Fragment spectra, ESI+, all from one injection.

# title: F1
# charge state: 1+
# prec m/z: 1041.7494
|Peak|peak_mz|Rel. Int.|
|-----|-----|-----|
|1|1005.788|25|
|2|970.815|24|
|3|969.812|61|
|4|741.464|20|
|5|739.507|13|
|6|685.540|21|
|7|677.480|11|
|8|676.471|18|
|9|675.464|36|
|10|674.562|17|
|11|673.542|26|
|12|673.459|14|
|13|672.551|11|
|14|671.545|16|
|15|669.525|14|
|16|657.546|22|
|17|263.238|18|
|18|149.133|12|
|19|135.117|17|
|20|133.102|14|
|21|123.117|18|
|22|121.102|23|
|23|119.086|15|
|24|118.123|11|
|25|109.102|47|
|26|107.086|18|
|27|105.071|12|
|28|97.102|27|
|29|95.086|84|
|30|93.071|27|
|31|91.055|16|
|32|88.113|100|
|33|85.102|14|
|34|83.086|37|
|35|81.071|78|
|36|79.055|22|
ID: Small ions: 149.133 C11H17+, 135.117 C10H15+, 133.102 C10H13+, 123.117 C9H15+, 121.102 C9H13+, 119.086 C9H11+, 118.123 C6H16NO+, 109.102 C8H13+, 107.086 C8H11+, 105.071 C8H9+, 97.102 C7H13+, 95.086 C7H11+, 93.071 C7H9+, 91.055 C7H7+, 88.113 C5H14N+, 85.102 C6H13+, 83.086 C6H11+, 81.071 C6H9+, 79.055 C6H7+. Retention time: 950 s.

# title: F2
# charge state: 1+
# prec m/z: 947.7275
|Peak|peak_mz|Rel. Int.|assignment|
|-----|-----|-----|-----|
|1|947.733|100|C58H100NaO8+ precursor|
|2|911.762|21||
|3|910.756|35||
|4|909.755|29||
|5|654.521|6|C40H71NaO5+•|
|6|651.539|5||
|7|650.523|7||
|8|649.524|10||
|9|625.523|8||
|10|601.516|5||
|11|600.505|10||
|12|599.508|10||
|13|575.506|7||
|14|161.133|5|C12H17+|
|15|145.102|6|C11H13+|
|16|135.117|9|C10H15+|
|17|133.102|9|C10H13+|
|18|131.086|10|C10H11+|
|19|123.118|6|C9H15+|
|20|121.102|13|C9H13+|
|21|119.087|9|C9H11+|
|22|117.071|7|C9H9+|
|23|109.102|17|C8H13+|
|24|107.086|13|C8H11+|
|25|105.071|14|C8H9+|
|26|97.102|9|C7H13+|
|27|95.086|36|C7H11+|
|28|93.071|21|C7H9+|
|29|91.928|7||
|30|91.055|18|C7H7+|
|31|83.086|13|C6H11+|
|32|81.071|43|C6H9+|
|33|79.055|19|C6H7+|
|34|71.086|8|C5H11+|
|35|69.071|11|C5H9+|
|36|67.055|35|C5H7+|
ID: Best ion formula, uncertain: C58H100NaO8+. This ion alone may not settle the call. Estimated probability 0.75. Retention time: 949 s.

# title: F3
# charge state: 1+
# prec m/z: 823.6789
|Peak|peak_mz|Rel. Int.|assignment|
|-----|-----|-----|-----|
|1|823.681|33|C51H92NaO6+ precursor|
|2|405.312|59||
|3|404.318|32||
|4|403.313|56||
|5|400.367|40||
|6|399.364|100||
|7|368.341|42||
|8|367.337|96||
|9|303.233|15||
|10|279.232|25||
|11|277.217|22||
|12|173.133|22|C13H17+|
|13|161.133|26|C12H17+|
|14|159.117|58|C12H15+|
|15|147.117|25|C11H15+|
|16|145.102|23|C11H13+|
|17|135.118|22|C10H15+|
|18|133.102|29|C10H13+|
|19|131.086|18|C10H11+|
|20|123.117|29|C9H15+|
|21|121.102|24|C9H13+|
|22|119.086|22|C9H11+|
|23|111.117|22|C8H15+|
|24|109.102|43|C8H13+|
|25|107.086|37|C8H11+|
|26|105.071|30|C8H9+|
|27|97.102|30|C7H13+|
|28|95.086|81|C7H11+|
|29|93.071|24|C7H9+|
|30|83.086|34|C6H11+|
|31|81.071|60|C6H9+|
|32|79.055|16|C6H7+|
|33|71.086|26|C5H11+|
|34|69.071|44|C5H9+|
|35|67.055|31|C5H7+|
|36|59.061|15||
ID: Best ion formula, uncertain: C51H92NaO6+. Retention time: 949 s.

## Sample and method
Source: Homo sapiens
MS platform: Q-Exactive
Preparation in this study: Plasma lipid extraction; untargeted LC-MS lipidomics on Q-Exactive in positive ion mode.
Clinical group: early-stage lung cancer
Material: plasma
Method: positive mode LC-MS, Q-Exactive
Project: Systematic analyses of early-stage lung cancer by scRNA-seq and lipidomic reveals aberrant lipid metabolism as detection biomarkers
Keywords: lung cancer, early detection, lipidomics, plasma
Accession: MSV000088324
